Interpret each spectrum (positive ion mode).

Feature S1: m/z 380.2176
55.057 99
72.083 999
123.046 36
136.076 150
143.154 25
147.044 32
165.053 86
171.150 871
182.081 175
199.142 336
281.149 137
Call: The ion is C19H30N3O5+. Observed at 3.8 min.

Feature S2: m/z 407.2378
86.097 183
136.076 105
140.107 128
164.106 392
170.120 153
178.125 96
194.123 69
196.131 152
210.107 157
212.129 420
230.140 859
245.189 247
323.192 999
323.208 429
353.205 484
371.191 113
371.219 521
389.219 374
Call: Tentative composition C18H35N2O8+. Observed at 4.1 min.
Annotated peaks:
  371.219 C18H31N2O6+ (2 H2O lost)
  323.208 C15H31O7+ (C3H4N2O lost)
  230.140 C11H20NO4+
  212.129 C11H18NO3+
  164.106 C10H14NO+
  140.107 C8H14NO+
  136.076 C8H10NO+
  86.097 C5H12N+

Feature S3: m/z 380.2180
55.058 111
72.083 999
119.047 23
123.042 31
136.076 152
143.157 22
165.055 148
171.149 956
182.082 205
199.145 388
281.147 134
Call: The ion is C19H30N3O5+. Class: Polypeptides. Observed at 3.8 min.
Annotated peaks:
  199.145 C10H19N2O2+
  182.082 C9H12NO3+
  171.149 C9H19N2O+
  165.055 C9H9O3+
  136.076 C8H10NO+

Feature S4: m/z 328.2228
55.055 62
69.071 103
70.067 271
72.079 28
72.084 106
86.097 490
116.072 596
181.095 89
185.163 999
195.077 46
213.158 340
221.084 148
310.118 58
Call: Tentative composition C16H30N3O4+. Another ion of the same compound would help confirm this. Observed at 4.0 min.

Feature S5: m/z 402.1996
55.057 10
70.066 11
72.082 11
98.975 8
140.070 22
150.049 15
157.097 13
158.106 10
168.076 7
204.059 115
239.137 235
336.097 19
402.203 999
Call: [M+Na]+ of C19H29N3O5; a weak lead is Val-Val-Tyr, CC(C)C(N)C(=O)NC(C(=O)NC(Cc1ccc(O)cc1)C(=O)O)C(C)C or something close to it. Class: Polypeptides. Another ion of the same compound would help confirm this. Observed at 3.8 min.
Annotated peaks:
  402.203 precursor
  239.137 C10H20N2NaO3+
  204.059 C4H11N3NaO5+
  157.097 C7H13N2O2+
  140.070 C7H10NO2+
  70.066 C4H8N+

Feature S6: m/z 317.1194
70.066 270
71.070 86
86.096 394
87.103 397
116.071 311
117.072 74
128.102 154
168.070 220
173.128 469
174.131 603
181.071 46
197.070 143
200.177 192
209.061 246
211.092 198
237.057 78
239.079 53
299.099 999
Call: Small ions: 116.071 C5H10NO2+, 86.096 C5H12N+, 70.066 C4H8N+. Often a marker: 86.096 (leucine or isoleucine immonium), 70.066 (proline immonium); isomers are possible. Observed at 4.1 min.

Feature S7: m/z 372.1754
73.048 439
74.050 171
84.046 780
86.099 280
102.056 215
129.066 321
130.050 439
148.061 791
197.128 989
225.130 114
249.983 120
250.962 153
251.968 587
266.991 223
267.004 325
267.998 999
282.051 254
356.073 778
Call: Ion C16H26N3O7+, likely [M+H]+ of C16H25N3O7; structure open. Much of the strong signal is not assigned to this ion. Observed at 3.8 min.

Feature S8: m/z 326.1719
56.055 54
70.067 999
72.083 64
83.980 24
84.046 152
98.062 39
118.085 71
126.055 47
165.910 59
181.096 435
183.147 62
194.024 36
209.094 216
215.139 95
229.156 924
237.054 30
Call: Tentative composition C15H24N3O5+. This scan alone may not settle the call. Observed at 4.0 min.

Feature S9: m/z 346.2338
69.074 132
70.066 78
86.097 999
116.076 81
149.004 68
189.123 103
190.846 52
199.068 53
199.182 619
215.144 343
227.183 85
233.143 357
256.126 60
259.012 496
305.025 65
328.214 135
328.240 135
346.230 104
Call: Tentative composition C16H32N3O5+. Observed at 3.8 min.
Possible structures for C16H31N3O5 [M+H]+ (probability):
  Ile-Ile-Thr, CCC(C)C(N)C(=O)NC(C(=O)NC(C(=O)O)C(C)O)C(C)CC (0.17)
  Leu-Ile-Thr, CCC(C)C(NC(=O)C(N)CC(C)C)C(=O)NC(C(=O)O)C(C)O (0.08)
  Leu-Leu-Thr, CC(C)CC(N)C(=O)NC(CC(C)C)C(=O)NC(C(=O)O)C(C)O (0.07)
  Ile-Leu-Thr, CCC(C)C(N)C(=O)NC(CC(C)C)C(=O)NC(C(=O)O)C(C)O (0.03)
  Leu-Thr-Ile, CCC(C)C(NC(=O)C(NC(=O)C(N)CC(C)C)C(C)O)C(=O)O (0.03)
  none of these (0.62)
Annotated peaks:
  346.230 precursor
  215.144 C15H19O+
  199.182 C11H23N2O+
  86.097 C5H12N+
  70.066 C4H8N+

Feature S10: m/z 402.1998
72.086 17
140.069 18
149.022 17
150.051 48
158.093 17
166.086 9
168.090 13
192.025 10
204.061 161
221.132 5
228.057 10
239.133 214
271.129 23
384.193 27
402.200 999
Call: The ion is C19H29N3NaO5+. Another ion of the same compound would help confirm this. Observed at 3.8 min.

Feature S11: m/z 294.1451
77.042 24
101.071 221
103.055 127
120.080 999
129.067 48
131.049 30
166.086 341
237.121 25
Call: [M+H]+ of C14H19N3O4; probably Ala-Gly-Phe, CC(N)C(=O)NCC(=O)NC(Cc1ccccc1)C(=O)O or a near isomer. Class: Polypeptides. Observed at 3.8 min.
Possible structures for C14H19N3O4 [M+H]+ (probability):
  Ala-Gly-Phe, CC(N)C(=O)NCC(=O)NC(Cc1ccccc1)C(=O)O (0.73)
  none of these (0.27)
Annotated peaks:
  166.086 C9H12NO2+
  129.067 C5H9N2O2+
  120.080 C8H10N+
  103.055 C8H7+
  101.071 C4H9N2O+

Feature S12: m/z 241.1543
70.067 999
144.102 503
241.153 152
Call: The ion is C12H21N2O3+. This scan alone may not settle the call. Much of the strong signal is not assigned to this ion. Observed at 3.8 min.

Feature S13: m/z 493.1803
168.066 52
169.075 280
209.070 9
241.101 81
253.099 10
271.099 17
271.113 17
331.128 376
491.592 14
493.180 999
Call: Neutral losses: C6H10O5 to 331.128, C12H20O10 to 169.075. Small ions: 168.066 C8H10NO3+. Observed at 4.0 min.

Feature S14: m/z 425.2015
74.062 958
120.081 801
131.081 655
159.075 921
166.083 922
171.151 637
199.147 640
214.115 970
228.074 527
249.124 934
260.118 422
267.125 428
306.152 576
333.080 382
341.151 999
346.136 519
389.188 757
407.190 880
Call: Tentative composition C19H29N4O7+. Observed at 3.8 min.

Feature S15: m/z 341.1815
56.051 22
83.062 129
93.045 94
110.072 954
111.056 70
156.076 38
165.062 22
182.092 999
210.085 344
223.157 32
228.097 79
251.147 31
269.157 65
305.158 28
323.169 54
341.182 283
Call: Small ions: 111.056 C5H7N2O+, 93.045 C5H5N2+. Observed at 4.1 min.

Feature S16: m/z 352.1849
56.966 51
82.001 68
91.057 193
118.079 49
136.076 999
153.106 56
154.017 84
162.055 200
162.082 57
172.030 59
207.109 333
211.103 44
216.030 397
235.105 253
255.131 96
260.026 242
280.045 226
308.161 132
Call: Tentative composition C17H26N3O5+. This scan alone may not settle the call. Observed at 4.0 min.

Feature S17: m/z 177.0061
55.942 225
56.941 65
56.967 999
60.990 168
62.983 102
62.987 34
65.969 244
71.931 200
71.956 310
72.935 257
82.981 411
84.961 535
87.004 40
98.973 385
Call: Reads as inorganic or metal-containing ion. Observed at 4.0 min.

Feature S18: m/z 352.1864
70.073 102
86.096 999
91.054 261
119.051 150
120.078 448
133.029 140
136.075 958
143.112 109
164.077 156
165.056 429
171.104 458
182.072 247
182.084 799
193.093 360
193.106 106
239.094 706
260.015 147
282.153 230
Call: Small ions: 91.054 C7H7+, 86.096 C5H12N+. Often a marker: 91.054 (benzyl or tropylium), 86.096 (leucine or isoleucine immonium); isomers are possible. Ranked ion formulas (unconfirmed): C17H26N3O5+ (score 0.22, explains 65%). Observed at 4.1 min.

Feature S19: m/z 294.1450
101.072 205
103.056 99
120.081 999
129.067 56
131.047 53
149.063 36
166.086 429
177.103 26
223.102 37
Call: [M+H]+ of C14H19N3O4; probably Ala-Gly-Phe, CC(N)C(=O)NCC(=O)NC(Cc1ccccc1)C(=O)O or a near isomer. Class: Polypeptides. Observed at 3.8 min.
Possible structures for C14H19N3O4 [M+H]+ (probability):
  Ala-Gly-Phe, CC(N)C(=O)NCC(=O)NC(Cc1ccccc1)C(=O)O (0.75)
  none of these (0.25)
Annotated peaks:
  166.086 C9H12NO2+
  120.081 C8H10N+
  101.072 C4H9N2O+

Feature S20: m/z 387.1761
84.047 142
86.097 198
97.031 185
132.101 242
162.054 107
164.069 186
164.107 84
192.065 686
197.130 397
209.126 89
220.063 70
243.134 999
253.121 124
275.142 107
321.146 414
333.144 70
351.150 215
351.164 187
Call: Tentative composition C17H27N2O8+. Observed at 3.8 min.
Annotated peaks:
  333.144 C17H21N2O5+ (3 H2O lost)
  321.146 C16H21N2O5+ (CH6O3 lost)
  243.134 C11H19N2O4+
  197.130 C10H17N2O2+
  192.065 C10H10NO3+
  164.107 C10H14NO+
  162.054 C9H8NO2+
  132.101 C6H14NO2+
  86.097 C5H12N+

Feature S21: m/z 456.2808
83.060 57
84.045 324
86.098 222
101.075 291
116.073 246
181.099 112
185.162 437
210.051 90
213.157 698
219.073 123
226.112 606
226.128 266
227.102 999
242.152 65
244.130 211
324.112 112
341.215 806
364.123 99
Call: The ion is C21H38N5O6+. This scan alone may not settle the call. Observed at 4.0 min.

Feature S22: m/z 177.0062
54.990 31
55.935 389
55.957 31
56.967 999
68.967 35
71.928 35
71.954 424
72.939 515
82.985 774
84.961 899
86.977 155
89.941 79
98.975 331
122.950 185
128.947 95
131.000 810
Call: Reads as inorganic or metal-containing ion. Observed at 4.0 min.

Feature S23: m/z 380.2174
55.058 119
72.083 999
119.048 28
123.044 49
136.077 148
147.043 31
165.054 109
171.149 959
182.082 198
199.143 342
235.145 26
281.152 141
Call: The ion is C19H30N3O5+. Class: Polypeptides. Observed at 3.9 min.
Annotated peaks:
  281.152 C17H19N3O+•
  182.082 C9H12NO3+
  171.149 C9H19N2O+
  165.054 C7H7N3O2+•
  136.077 C8H10NO+
  123.044 C7H7O2+

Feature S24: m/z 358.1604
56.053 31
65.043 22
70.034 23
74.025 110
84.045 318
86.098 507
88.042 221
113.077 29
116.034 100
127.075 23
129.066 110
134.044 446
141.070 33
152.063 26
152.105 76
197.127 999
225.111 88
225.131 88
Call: The ion is C15H24N3O7+. This scan alone may not settle the call. Observed at 4.1 min.

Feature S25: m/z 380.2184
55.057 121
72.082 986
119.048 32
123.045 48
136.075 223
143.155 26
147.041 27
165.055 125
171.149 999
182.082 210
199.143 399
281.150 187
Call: [M+H]+ of C19H29N3O5; probably Val-Val-Tyr, CC(C)C(N)C(=O)NC(C(=O)NC(Cc1ccc(O)cc1)C(=O)O)C(C)C or a near isomer. Class: Polypeptides. Observed at 3.8 min.
Possible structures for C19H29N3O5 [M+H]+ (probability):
  Val-Val-Tyr, CC(C)C(N)C(=O)NC(C(=O)NC(Cc1ccc(O)cc1)C(=O)O)C(C)C (0.70)
  none of these (0.30)
Annotated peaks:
  281.150 C14H21N2O4+ (C5H9NO lost)
  182.082 C9H12NO3+
  171.149 C9H19N2O+
  165.055 C9H9O3+
  136.075 C8H10NO+

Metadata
Source given for the study: vinegar
Mass spectrometer: Agilent 5977B,  TripleTOF5600
Material: commercial vinegar
Project: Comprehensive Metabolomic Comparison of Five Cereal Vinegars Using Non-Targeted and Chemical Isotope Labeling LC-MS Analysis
Tags: GC-MS, LC-MS
Accession: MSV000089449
